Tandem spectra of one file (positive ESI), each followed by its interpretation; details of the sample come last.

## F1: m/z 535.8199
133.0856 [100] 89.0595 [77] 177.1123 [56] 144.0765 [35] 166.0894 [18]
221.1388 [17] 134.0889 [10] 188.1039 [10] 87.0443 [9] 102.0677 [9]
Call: Small ions: 144.0765 C5H10N3O2+, 133.0856 C6H13O3+, 89.0595 C4H9O2+, 87.0443 C4H7O2+. Often a marker: 133.0856 (polyethylene glycol unit), 89.0595 (polyethylene glycol unit); isomers are possible. RT = 238 s

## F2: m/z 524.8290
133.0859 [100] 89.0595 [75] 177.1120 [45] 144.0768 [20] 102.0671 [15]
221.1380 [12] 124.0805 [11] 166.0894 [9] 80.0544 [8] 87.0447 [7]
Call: Small ions: 133.0859 C6H13O3+, 89.0595 C4H9O2+. Often a marker: 133.0859 (polyethylene glycol unit), 89.0595 (polyethylene glycol unit); isomers are possible. RT = 238 s

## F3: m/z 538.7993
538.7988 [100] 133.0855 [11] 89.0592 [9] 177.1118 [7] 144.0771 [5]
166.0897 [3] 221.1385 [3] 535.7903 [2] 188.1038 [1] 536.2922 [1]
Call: Small ions: 133.0855 C6H13O3+, 89.0592 C4H9O2+. Often a marker: 133.0855 (polyethylene glycol unit), 89.0592 (polyethylene glycol unit); isomers are possible. RT = 238 s

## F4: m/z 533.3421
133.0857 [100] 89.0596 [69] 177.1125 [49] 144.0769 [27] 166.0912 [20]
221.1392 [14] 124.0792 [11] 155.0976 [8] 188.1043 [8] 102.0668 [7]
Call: Small ions: 133.0857 C6H13O3+, 89.0596 C4H9O2+. Often a marker: 133.0857 (polyethylene glycol unit), 89.0596 (polyethylene glycol unit); isomers are possible. RT = 239 s

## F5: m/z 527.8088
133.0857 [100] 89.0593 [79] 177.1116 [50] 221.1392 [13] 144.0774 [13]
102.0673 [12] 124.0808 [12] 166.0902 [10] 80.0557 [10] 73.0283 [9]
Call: Small ions: 133.0857 C6H13O3+, 89.0593 C4H9O2+, 73.0283 C3H5O2+. Often a marker: 133.0857 (polyethylene glycol unit), 89.0593 (polyethylene glycol unit); isomers are possible. RT = 239 s

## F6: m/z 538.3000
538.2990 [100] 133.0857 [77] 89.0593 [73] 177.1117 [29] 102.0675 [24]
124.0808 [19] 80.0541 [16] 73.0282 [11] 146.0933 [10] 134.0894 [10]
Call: Small ions: 133.0857 C6H13O3+, 89.0593 C4H9O2+, 73.0282 C3H5O2+. Often a marker: 133.0857 (polyethylene glycol unit), 89.0593 (polyethylene glycol unit); isomers are possible. RT = 240 s

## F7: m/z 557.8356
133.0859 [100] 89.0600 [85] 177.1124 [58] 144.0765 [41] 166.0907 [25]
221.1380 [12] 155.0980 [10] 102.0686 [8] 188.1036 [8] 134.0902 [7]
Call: Small ions: 144.0765 C5H10N3O2+, 133.0859 C6H13O3+, 89.0600 C4H9O2+. Often a marker: 133.0859 (polyethylene glycol unit), 89.0600 (polyethylene glycol unit); isomers are possible. RT = 241 s

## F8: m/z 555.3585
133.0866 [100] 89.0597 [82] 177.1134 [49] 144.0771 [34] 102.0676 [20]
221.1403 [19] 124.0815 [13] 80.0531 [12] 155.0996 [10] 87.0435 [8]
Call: Small ions: 89.0597 C4H9O2+, 87.0435 C4H7O2+. Often a marker: 89.0597 (polyethylene glycol unit); isomers are possible. RT = 242 s

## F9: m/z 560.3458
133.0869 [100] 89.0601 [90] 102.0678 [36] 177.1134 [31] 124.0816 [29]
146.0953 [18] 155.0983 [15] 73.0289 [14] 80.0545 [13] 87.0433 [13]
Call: Small ions: 89.0601 C4H9O2+, 87.0433 C4H7O2+. Often a marker: 89.0601 (polyethylene glycol unit); isomers are possible. RT = 243 s

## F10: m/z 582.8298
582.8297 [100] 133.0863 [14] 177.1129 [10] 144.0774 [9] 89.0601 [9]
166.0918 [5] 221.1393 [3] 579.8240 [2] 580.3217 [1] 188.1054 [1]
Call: Small ions: 89.0601 C4H9O2+. Often a marker: 89.0601 (polyethylene glycol unit); isomers are possible. RT = 244 s

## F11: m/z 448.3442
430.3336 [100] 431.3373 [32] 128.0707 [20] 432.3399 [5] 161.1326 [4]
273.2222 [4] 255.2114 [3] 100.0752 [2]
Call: Tentative composition C27H46NO4+. This scan alone may not settle the call. RT = 254 s

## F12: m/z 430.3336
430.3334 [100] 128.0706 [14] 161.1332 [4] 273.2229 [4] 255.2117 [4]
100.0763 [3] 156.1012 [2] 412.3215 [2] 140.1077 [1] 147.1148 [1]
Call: Losses from the precursor: H2O to 412.3215. Small ions: 156.1012 C8H14NO2+, 128.0706 C6H10NO2+. RT = 254 s

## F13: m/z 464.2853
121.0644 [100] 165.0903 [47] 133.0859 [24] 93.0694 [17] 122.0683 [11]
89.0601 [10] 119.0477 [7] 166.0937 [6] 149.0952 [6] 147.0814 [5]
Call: [M+NH4]+ of C22H38O9; best candidate, uncertain: OCCOCCOCCOCCOCCOCCOCCOCCOc1ccccc1. Class: Phenol ethers. RT = 261 s.
Annotated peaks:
165.0903 C10H13O2+
149.0952 C10H13O+
133.0859 C6H13O3+
121.0644 C8H9O+
93.0694 C7H9+
89.0601 C4H9O2+
Chance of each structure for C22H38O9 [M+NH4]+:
66% OCCOCCOCCOCCOCCOCCOCCOCCOc1ccccc1
34% something else

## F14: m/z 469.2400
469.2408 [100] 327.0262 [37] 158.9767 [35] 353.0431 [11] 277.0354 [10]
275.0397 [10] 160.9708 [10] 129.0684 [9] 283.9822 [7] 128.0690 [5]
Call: Composition C22H38NaO9+; not identified further. Another ion of the same compound would help confirm this. RT = 263 s

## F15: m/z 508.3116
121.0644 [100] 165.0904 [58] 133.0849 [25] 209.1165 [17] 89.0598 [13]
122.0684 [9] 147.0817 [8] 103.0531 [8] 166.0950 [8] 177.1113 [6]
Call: Likely OCCOCCOCCOCCOCCOCCOCCOCCOCCOc1ccccc1 (C24H42O10, [M+NH4]+). Class: Phenol ethers. RT = 264 s.
Annotated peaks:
209.1165 C12H17O3+ from *CCOCCOCCOc1ccccc1
177.1113 C8H17O4+ from *CCOCCOCCOCCO
165.0904 C10H13O2+ from *CCOCCOc1ccccc1
133.0849 C6H13O3+ from *CCOCCOCCO
121.0644 C8H9O+ from *CCOc1ccccc1
103.0531 C8H7+
89.0598 C4H9O2+ from *CCOCCO
Chance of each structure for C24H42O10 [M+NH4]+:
74% OCCOCCOCCOCCOCCOCCOCCOCCOCCOc1ccccc1
26% something else

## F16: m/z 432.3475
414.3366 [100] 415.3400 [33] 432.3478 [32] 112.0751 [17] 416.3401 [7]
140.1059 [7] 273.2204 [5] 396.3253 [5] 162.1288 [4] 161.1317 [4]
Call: [M+H]+ of C27H45NO3; a weak lead is CC1CNC2C(C)C3C(CC4C5CCC6CC(O)CCC6(C)C5CCC43C)OC2(O)C1 or something close to it. Class: Steroids and steroid derivatives. RT = 272 s.
Annotated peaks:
432.3478 C27H46NO3+ precursor
414.3366 C27H44NO2+ loss of H2O
396.3253 C27H42NO+ loss of 2 H2O
273.2204 C19H29O+
161.1317 C12H17+
140.1059 C8H14NO+
112.0751 C6H10NO+
Chance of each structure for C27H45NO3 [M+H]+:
35% CC1CNC2C(C)C3C(CC4C5CCC6CC(O)CCC6(C)C5CCC43C)OC2(O)C1
6% CC1CNC2(CC1O)OC1CC3C4CCC5CC(O)CCC5(C)C4CCC3(C)C1C2C
3% Peimine, CC1CCC2N(C1)CC1C3CC4C(CC(O)C5CC(O)CCC54C)C3CCC1C2(C)O
56% something else

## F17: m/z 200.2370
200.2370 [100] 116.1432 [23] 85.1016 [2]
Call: Composition C13H30N+; not identified further. Class: Organonitrogen compounds. RT = 274 s.
Annotated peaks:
200.2370 C13H30N+ precursor
116.1432 C7H18N+ loss of C6H12
85.1016 C6H13+

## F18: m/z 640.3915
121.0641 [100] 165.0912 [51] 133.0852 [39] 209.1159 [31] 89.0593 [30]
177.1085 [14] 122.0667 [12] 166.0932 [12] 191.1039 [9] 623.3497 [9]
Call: Likely OCCOCCOCCOCCOCCOCCOCCOCCOCCOCCOCCOCCOc1ccccc1 (C30H54O13, [M+NH4]+). Class: Phenol ethers. RT = 274 s.
Annotated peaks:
209.1159 C12H17O3+ from *CCOCCOCCOc1ccccc1
165.0912 C10H13O2+ from *CCOCCOc1ccccc1
133.0852 C6H13O3+ from *CCOCCOCCO
121.0641 C8H9O+ from *CCOc1ccccc1
89.0593 C4H9O2+ from *CCOCCO
Chance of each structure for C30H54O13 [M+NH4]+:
73% OCCOCCOCCOCCOCCOCCOCCOCCOCCOCCOCCOCCOc1ccccc1
27% something else

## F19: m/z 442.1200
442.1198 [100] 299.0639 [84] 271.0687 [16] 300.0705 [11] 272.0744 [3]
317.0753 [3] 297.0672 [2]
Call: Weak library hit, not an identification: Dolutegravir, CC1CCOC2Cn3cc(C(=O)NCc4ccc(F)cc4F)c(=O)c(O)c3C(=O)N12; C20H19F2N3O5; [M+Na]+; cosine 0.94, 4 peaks. RT = 276 s

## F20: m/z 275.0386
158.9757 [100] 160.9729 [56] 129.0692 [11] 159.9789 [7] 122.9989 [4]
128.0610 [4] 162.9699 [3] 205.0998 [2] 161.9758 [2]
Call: Tentative composition C16H13Cl2+. RT = 277 s.
Annotated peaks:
158.9757 C7H5Cl2+
129.0692 C10H9+
122.9989 C7H4Cl+

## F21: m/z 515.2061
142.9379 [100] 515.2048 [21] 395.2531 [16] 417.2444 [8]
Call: Tentative composition C29H33ClN2NaO3+. Another ion of the same compound would help confirm this. Much of the strong signal is not assigned to this ion. RT = 283 s

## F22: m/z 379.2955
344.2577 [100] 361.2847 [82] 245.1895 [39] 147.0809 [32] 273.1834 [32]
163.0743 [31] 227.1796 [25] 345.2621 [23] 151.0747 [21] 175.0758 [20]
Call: Tentative composition C22H39N2O3+. RT = 287 s.
Annotated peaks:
361.2847 C22H37N2O2+ loss of H2O
344.2577 C22H34NO2+ loss of H2O + NH3
245.1895 C17H25O+
163.0743 C10H11O2+
151.0747 C9H11O2+
147.0809 C10H11O+

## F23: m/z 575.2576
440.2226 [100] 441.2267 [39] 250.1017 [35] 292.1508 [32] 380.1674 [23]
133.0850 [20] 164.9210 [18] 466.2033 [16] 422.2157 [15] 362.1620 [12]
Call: [M+H]+ of C33H35FN2O6; best candidate, uncertain: para-Hydroxyatorvastatin, CC(C)c1c(C(=O)Nc2ccc(O)cc2)c(-c2ccccc2)c(-c2ccc(F)cc2)n1CCC(O)CC(O)CC(=O)O. Class: Pyrroles. RT = 299 s.
Annotated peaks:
466.2033 C30H27FN2O2+•
422.2157 C29H27FN2+•
380.1674 C26H21FN2+•
250.1017 C17H13FN+
Chance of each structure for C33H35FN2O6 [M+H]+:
53% para-Hydroxyatorvastatin, CC(C)c1c(C(=O)Nc2ccc(O)cc2)c(-c2ccccc2)c(-c2ccc(F)cc2)n1CCC(O)CC(O)CC(=O)O
12% ortho-Hydroxyatorvastatin, CC(C)c1c(C(=O)Nc2ccccc2O)c(-c2ccccc2)c(-c2ccc(F)cc2)n1CCC(O)CC(O)CC(=O)O
35% something else

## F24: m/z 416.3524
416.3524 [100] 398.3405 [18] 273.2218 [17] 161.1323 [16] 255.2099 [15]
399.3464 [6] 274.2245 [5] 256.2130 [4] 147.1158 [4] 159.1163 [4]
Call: Likely Tomatidine, CC1CCC2(NC1)OC1CC3C4CCC5CC(O)CCC5(C)C4CCC3(C)C1C2C (C27H45NO2, [M+H]+). Class: Steroids and steroid derivatives. RT = 302 s.
Annotated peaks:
416.3524 C27H46NO2+ precursor
398.3405 C27H44NO+ loss of H2O
255.2099 C19H27+
161.1323 C12H17+
159.1163 C12H15+
147.1158 C11H15+
Chance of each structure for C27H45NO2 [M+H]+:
90% Tomatidine, CC1CCC2(NC1)OC1CC3C4CCC5CC(O)CCC5(C)C4CCC3(C)C1C2C
10% something else

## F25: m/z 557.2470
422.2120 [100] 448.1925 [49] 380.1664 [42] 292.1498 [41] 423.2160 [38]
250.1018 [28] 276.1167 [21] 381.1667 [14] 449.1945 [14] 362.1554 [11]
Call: [M+H]+ of C33H33FN2O5; a weak lead is O-Hydroxyatorvastatin lactone, CC(C)c1c(C(=O)Nc2ccccc2O)c(-c2ccccc2)c(-c2ccc(F)cc2)n1CCC1CC(O)CC(=O)O1 or something close to it. Class: Pyrroles. RT = 315 s.
Annotated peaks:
448.1925 C30H25FN2O+•
380.1664 C26H21FN2+•
362.1554 C23H21FNO2+
292.1498 C20H19FN+
276.1167 C19H15FN+
250.1018 C17H13FN+
Chance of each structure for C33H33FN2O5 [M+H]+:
17% O-Hydroxyatorvastatin lactone, CC(C)c1c(C(=O)Nc2ccccc2O)c(-c2ccccc2)c(-c2ccc(F)cc2)n1CCC1CC(O)CC(=O)O1
9% P-Hydroxyatorvastatin lactone, CC(C)c1c(C(=O)Nc2ccc(O)cc2)c(-c2ccccc2)c(-c2ccc(F)cc2)n1CCC1CC(O)CC(=O)O1
74% something else

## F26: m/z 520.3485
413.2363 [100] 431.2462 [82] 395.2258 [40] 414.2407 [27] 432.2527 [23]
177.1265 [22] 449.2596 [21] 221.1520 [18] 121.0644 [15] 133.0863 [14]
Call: Tentative composition C26H50NO9+. Much of the strong signal is not assigned to this ion. RT = 332 s

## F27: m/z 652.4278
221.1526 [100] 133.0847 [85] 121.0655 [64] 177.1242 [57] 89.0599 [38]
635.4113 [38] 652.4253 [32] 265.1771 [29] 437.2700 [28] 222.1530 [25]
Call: Tentative composition C32H62NO12+. This scan alone may not settle the call. RT = 335 s

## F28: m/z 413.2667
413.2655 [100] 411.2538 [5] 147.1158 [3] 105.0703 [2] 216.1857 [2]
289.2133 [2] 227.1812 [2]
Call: Likely formula C24H38O4 ([M+Na]+, ion C24H38NaO4+). RT = 338 s.
Annotated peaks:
413.2655 C24H38NaO4+ precursor
289.2133 C17H30NaO2+
216.1857 C16H24+•
147.1158 C11H15+
105.0703 C8H9+
Chance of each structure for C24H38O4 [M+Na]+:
40% Apocholic acid, CC(CCC(=O)O)C1CCC2=C3CCC4CC(O)CCC4(C)C3CC(O)C21C
60% something else

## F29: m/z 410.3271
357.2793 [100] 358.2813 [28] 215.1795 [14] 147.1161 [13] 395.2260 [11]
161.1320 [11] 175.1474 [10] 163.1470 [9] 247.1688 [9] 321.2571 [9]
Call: Likely formula C24H40O4 ([M+NH4]+, ion C24H44NO4+). RT = 355 s

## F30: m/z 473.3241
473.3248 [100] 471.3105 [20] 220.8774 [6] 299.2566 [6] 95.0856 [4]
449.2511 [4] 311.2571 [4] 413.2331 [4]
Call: Tentative composition C27H46NaO5+. This scan alone may not settle the call. RT = 361 s

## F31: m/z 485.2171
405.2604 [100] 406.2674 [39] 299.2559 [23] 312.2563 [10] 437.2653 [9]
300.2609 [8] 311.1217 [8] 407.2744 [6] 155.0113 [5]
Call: Tentative composition C22H38NaO8S+. RT = 363 s.
Annotated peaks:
405.2604 C22H38NaO5+ loss of SO3
299.2559 C18H35O3+

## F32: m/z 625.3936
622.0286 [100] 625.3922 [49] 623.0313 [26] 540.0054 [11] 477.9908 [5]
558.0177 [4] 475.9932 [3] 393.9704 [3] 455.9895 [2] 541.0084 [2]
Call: Tentative composition C34H57O10+. This spectrum alone may not be enough to confirm it. Much of the strong signal is not assigned to this ion. RT = 366 s

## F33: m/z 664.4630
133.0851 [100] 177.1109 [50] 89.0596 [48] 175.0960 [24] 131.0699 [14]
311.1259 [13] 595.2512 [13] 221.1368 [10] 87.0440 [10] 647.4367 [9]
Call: Tentative composition C34H66NO11+. RT = 366 s.
Annotated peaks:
647.4367 C34H63O11+ loss of NH3
311.1259 C19H19O4+
221.1368 C10H21O5+
177.1109 C8H17O4+
175.0960 C8H15O4+
133.0851 C6H13O3+
131.0699 C6H11O3+
89.0596 C4H9O2+
87.0440 C4H7O2+
Chance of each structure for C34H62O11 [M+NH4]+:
35% Oxtoxynol-10, CC(C)(C)CC(C)(C)c1ccc(OCCOCCOCCOCCOCCOCCOCCOCCOCCOCCO)cc1
8% CCCCCCCCc1ccc(OCCOCCOCCOCCOCCOCCOCCOCCOCCOCCO)cc1
6% CCCCCCCCc1ccccc1OCCOCCOCCOCCOCCOCCOCCOCCOCCOCCO
6% CC(C)(C)c1ccc(OCCOCCOCCOCCOCCOCCOCCOCCOCCOCCO)c(C(C)(C)C)c1
5% CCCCCC(C)(C)c1ccc(OCCOCCOCCOCCOCCOCCOCCOCCOCCOCCO)cc1
40% something else

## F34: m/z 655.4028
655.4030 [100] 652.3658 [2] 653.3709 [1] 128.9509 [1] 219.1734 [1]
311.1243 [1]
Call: Tentative composition C33H60NaO11+. Another ion of the same compound would help confirm this. RT = 385 s

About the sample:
Organism or sample type: Homo sapiens
Instrument: maXis
Preparation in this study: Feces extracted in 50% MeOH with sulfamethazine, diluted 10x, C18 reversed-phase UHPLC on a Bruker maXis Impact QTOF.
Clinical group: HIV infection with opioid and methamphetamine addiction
Material: feces
Treatment: with buffer
Method: C18 RP-UHPLC, Bruker maXis Impact
Extract: 50% methanol
Title: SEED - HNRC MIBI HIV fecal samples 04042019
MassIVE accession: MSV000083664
